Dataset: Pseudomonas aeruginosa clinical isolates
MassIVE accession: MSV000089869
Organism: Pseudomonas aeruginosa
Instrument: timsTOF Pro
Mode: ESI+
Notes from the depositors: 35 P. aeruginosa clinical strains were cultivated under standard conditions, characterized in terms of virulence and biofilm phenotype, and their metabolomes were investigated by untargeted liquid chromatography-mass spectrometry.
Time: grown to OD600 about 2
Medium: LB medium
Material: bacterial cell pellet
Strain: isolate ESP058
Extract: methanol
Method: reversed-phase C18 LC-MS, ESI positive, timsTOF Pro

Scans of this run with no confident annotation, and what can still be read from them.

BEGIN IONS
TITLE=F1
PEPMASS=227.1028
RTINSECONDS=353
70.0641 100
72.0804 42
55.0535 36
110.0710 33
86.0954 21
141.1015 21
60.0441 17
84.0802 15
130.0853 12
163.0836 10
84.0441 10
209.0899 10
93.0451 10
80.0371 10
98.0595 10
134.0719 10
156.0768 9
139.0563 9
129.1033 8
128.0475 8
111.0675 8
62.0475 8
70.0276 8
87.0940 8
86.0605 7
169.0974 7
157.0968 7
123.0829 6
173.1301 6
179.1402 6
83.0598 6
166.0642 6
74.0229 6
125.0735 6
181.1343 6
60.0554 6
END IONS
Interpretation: Losses from the precursor: C3H2O3 to 141.1015. Fragments: 72.0804 C4H10N+, 55.0535 C4H7+. Ion formula probably C10H15N2O4+. May be an in-source fragment.

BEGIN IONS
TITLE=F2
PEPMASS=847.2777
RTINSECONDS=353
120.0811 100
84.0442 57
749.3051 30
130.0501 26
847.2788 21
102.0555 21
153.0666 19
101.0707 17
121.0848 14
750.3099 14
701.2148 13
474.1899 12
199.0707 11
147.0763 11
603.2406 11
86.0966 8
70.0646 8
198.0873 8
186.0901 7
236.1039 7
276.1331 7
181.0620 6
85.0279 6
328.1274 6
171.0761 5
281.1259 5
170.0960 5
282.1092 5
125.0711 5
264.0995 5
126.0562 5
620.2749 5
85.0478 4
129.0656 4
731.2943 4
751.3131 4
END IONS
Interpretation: Low-mass fragments fit 130.0501 C5H8NO3+, 120.0811 C8H10N+, 102.0555 C4H8NO2+, 101.0707 C4H9N2O+, 84.0442 C4H6NO+.

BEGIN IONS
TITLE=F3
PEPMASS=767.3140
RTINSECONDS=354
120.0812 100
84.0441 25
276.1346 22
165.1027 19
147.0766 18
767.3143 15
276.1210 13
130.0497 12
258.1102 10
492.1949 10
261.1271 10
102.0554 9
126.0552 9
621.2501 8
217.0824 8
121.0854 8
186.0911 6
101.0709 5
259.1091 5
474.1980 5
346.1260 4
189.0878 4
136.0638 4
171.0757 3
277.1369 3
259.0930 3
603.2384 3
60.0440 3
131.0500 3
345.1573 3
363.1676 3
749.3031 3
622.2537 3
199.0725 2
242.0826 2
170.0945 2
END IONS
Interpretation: Low-mass fragments fit 165.1027 C9H13N2O+, 147.0766 C5H11N2O3+, 130.0497 C5H8NO3+, 120.0812 C8H10N+, 84.0441 C4H6NO+.

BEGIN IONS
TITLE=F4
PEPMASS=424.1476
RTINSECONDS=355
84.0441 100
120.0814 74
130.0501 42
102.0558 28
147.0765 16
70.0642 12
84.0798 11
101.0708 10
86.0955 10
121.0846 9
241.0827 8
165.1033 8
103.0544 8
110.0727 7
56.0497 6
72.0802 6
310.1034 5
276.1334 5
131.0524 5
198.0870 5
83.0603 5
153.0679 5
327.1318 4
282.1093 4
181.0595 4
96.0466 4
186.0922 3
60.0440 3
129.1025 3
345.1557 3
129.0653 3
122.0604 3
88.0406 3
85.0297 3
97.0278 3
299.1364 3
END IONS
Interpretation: Low-mass fragments fit 147.0765 C5H11N2O3+, 130.0501 C5H8NO3+, 120.0814 C8H10N+, 102.0558 C4H8NO2+, 84.0441 C4H6NO+. Ranked ion formulas (unconfirmed): C15H27N3O9P+ 0.11.

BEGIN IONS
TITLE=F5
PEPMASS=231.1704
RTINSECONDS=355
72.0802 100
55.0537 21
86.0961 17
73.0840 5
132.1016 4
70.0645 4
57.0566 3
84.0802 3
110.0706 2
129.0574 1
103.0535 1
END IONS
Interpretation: Tentatively Valylleucine, CC(C)CC(NC(=O)C(N)C(C)C)C(=O)O or a related isomer (C11H22N2O3, [M+H]+). Likely class: Carboxylic acids and derivatives. Estimated probability 0.59.
Possible structures for C11H22N2O3 [M+H]+ (probability): 0.59 Valylleucine, CC(C)CC(NC(=O)C(N)C(C)C)C(=O)O; 0.04 ValylIsoleucine, CCC(C)C(NC(=O)C(N)C(C)C)C(=O)O; 0.37 something else

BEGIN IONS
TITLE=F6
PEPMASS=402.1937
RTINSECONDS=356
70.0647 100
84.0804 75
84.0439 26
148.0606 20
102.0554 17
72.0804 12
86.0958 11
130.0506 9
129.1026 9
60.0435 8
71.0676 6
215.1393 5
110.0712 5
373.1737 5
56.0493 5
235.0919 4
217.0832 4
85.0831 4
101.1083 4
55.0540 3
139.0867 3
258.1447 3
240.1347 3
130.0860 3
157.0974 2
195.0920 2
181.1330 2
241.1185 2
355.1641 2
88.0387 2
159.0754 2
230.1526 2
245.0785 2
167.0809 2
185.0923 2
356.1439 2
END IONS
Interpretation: Low-mass fragments fit 102.0554 C4H8NO2+, 84.0804 C5H10N+, 84.0439 C4H6NO+, 72.0804 C4H10N+, 70.0647 C4H8N+.

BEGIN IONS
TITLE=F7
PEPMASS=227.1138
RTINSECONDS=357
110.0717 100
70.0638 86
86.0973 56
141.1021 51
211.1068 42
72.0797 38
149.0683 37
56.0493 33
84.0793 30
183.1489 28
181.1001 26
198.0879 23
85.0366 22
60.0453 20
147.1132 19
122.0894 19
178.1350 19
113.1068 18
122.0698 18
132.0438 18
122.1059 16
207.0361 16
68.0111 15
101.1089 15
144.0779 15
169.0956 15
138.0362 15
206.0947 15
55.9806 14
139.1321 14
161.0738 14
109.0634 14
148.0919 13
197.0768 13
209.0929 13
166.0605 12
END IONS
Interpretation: Ion formula probably C9H15N4O3+. May be an in-source fragment.

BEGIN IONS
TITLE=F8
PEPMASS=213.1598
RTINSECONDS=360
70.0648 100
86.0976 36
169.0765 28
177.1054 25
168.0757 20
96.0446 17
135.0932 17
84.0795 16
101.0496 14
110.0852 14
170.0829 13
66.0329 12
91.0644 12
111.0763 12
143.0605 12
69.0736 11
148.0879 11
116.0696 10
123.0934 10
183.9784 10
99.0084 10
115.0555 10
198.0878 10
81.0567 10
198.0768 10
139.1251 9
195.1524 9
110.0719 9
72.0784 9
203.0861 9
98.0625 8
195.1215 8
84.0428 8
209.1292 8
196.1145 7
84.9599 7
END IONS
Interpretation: Composition C11H21N2O2+; not identified further.

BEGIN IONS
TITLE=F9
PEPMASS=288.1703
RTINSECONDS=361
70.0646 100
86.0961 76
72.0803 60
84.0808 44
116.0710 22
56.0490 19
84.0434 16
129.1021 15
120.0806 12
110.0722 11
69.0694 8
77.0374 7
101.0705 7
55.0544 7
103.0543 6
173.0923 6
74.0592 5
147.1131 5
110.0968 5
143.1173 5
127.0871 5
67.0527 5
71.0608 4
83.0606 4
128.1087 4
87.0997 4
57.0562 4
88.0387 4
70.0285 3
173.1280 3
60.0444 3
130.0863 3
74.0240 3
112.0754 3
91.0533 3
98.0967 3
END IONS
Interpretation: Ranked ion formulas (unconfirmed): C16H22N3O2+ 0.64. If right, neutral C16H21N3O2, [M+H]+. Under C16H22N3O2+: fragment formulas: 116.0710 C5H10NO2+, 86.0961 C5H12N+, 84.0808 C5H10N+, 72.0803 C4H10N+, 70.0646 C4H8N+, 56.0490 C3H6N+. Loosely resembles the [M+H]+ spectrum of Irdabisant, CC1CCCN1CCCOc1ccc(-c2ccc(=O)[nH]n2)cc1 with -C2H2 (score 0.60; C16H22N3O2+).

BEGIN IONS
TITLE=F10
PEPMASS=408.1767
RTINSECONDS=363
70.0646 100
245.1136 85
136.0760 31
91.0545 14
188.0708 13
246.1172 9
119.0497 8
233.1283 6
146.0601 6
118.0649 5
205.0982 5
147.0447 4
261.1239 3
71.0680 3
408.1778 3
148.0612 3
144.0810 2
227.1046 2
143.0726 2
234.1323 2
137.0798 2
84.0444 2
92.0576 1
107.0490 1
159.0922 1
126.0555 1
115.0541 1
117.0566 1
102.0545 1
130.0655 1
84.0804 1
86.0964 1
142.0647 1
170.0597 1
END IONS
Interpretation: Peaks explained: 245.1136 C10H17N2O5+, 70.0646 C4H8N+. [M+H]+ of C19H25N3O7; probably Tyr-Pro-Glu, NC(Cc1ccc(O)cc1)C(=O)N1CCCC1C(=O)NC(CCC(=O)O)C(=O)O or a near isomer. Likely class: Polypeptides. Estimated probability 0.75.
Possible structures for C19H25N3O7 [M+H]+ (probability): 0.75 Tyr-Pro-Glu, NC(Cc1ccc(O)cc1)C(=O)N1CCCC1C(=O)NC(CCC(=O)O)C(=O)O; 0.25 something else

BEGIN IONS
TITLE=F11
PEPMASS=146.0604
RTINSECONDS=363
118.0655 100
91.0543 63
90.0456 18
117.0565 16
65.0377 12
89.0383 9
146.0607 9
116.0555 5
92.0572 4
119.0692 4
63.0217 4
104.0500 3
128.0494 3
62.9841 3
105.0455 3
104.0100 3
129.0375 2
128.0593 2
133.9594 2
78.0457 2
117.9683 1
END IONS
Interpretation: Losses from the precursor: CO to 118.0655. Composition C9H8NO+; not identified further. A better scan would help confirm this. Estimated probability 0.98.

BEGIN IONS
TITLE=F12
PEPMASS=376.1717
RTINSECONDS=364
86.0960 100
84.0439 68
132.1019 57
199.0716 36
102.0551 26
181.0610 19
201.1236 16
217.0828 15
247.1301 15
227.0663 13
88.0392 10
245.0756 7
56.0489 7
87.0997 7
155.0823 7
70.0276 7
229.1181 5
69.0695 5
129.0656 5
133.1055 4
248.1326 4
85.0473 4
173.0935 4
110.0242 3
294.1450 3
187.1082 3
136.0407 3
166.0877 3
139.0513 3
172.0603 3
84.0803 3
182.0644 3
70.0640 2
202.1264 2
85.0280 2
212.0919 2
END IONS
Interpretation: Losses from the precursor: C5H7NO3 to 247.1301. Main product ions: 199.0716 C8H11N2O4+, 132.1019 C6H14NO2+, 86.0960 C5H12N+, 84.0439 C4H6NO+. Tentatively Glu-Asp-Ile, CCC(C)C(NC(=O)C(CC(=O)O)NC(=O)C(N)CCC(=O)O)C(=O)O or a related isomer (C15H25N3O8, [M+H]+). Estimated probability 0.52.
Possible structures for C15H25N3O8 [M+H]+ (probability): 0.28 Glu-Asp-Ile, CCC(C)C(NC(=O)C(CC(=O)O)NC(=O)C(N)CCC(=O)O)C(=O)O; 0.05 Glu-Asp-Leu, CC(C)CC(NC(=O)C(CC(=O)O)NC(=O)C(N)CCC(=O)O)C(=O)O; 0.67 something else

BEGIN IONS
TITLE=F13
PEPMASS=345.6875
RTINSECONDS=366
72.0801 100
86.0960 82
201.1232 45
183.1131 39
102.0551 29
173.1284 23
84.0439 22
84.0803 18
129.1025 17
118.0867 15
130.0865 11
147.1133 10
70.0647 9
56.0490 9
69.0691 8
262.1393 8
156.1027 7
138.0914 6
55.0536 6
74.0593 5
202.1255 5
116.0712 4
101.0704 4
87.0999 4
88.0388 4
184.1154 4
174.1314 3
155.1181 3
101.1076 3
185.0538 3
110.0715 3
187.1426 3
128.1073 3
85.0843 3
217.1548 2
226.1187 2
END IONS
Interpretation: Low-mass fragments fit 102.0551 C4H8NO2+, 86.0960 C5H12N+, 84.0803 C5H10N+, 84.0439 C4H6NO+, 72.0801 C4H10N+.

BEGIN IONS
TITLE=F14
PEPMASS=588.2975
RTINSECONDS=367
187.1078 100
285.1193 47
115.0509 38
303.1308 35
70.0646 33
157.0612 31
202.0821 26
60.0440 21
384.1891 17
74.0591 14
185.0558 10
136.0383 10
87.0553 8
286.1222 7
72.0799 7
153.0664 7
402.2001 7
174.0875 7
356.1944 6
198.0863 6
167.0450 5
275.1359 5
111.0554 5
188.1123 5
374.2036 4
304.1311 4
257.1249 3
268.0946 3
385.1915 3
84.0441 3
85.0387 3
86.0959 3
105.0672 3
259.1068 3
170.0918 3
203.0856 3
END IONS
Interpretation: Ion formula probably C24H42N7O10+. Estimated probability 0.59.

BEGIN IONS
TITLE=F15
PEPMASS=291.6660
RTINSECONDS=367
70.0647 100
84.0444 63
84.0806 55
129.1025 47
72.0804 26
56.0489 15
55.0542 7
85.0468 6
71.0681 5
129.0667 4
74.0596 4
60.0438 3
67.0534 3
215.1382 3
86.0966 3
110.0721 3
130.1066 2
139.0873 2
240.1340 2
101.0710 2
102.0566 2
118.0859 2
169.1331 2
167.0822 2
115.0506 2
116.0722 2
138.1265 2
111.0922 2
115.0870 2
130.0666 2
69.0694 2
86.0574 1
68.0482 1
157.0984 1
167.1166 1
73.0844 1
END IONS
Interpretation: Low-mass fragments fit 84.0806 C5H10N+, 84.0444 C4H6NO+, 72.0804 C4H10N+, 70.0647 C4H8N+, 56.0489 C3H6N+.
